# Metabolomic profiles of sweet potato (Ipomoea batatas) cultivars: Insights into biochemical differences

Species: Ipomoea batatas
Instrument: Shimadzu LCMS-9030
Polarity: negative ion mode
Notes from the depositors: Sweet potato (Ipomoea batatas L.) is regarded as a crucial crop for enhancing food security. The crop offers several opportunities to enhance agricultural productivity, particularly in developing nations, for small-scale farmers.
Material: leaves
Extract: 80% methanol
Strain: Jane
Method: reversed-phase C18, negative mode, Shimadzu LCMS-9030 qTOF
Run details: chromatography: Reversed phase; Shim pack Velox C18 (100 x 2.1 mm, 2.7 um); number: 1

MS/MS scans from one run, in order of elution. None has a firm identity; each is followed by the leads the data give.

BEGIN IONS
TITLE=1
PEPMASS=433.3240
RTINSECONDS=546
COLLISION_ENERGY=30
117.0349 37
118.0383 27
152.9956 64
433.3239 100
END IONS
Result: Tentative composition C27H43O4-. The selected precursor is its M+2 isotope peak.

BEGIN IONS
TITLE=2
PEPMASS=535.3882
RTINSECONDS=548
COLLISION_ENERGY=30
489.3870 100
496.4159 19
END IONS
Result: Tentative composition C28H55O9-. This scan alone may not settle the call.

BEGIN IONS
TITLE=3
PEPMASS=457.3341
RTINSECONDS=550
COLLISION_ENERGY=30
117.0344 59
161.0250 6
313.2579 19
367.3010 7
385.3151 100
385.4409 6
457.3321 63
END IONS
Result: Candidate ion formulas, none certain: C26H49O4S-, score 0.19.

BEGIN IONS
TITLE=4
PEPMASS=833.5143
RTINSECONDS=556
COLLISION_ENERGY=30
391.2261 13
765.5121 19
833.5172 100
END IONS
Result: Composition C43H78O13P-; not identified further. This scan alone may not settle the call.

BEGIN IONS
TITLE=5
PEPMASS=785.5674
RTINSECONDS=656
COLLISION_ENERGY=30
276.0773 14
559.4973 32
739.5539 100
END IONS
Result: Tentative composition C43H78NO11-. The selected precursor is its M+1 isotope peak.
